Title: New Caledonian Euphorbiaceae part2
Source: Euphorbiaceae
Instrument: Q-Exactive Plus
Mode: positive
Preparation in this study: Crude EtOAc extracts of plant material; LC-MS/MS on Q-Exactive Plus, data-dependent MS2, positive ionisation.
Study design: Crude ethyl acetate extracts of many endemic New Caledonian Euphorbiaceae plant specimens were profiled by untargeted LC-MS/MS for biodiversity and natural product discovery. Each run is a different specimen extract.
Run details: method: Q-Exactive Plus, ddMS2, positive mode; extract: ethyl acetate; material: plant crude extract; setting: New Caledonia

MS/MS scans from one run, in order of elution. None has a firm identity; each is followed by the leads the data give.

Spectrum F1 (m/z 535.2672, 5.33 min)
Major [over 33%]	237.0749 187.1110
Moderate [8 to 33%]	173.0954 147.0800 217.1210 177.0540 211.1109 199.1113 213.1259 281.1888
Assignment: Unknown.

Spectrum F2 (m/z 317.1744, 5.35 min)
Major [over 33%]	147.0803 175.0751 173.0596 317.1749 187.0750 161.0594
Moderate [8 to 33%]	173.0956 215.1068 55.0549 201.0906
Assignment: Low-mass fragments fit 147.0803 C10H11O+.

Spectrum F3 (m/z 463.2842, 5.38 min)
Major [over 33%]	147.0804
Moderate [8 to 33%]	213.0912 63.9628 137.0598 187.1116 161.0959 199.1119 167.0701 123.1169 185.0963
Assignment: Low-mass fragments fit 161.0959 C11H13O+, 147.0804 C10H11O+, 123.1169 C9H15+.

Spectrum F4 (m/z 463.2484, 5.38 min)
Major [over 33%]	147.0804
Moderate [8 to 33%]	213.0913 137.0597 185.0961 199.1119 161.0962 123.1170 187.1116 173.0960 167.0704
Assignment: Low-mass fragments fit 173.0960 C12H13O+, 147.0804 C10H11O+, 123.1170 C9H15+.

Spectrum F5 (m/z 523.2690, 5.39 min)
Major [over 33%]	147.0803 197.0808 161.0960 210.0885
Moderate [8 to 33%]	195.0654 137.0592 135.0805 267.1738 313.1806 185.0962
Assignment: Low-mass fragments fit 161.0960 C11H13O+, 147.0803 C10H11O+, 135.0805 C9H11O+.

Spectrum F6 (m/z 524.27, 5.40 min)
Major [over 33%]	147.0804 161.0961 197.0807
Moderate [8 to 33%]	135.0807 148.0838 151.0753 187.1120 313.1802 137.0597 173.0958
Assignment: Low-mass fragments fit 161.0961 C11H13O+, 147.0804 C10H11O+, 135.0807 C9H11O+.

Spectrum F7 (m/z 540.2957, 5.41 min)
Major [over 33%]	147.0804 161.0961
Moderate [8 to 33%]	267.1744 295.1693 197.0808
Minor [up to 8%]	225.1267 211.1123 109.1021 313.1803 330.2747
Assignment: Low-mass fragments fit 147.0804 C10H11O+.

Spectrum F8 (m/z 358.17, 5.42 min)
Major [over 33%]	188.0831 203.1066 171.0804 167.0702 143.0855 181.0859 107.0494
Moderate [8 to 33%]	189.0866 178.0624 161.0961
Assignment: Low-mass fragments fit 161.0961 C11H13O+, 143.0855 C11H11+, 107.0494 C7H7O+.
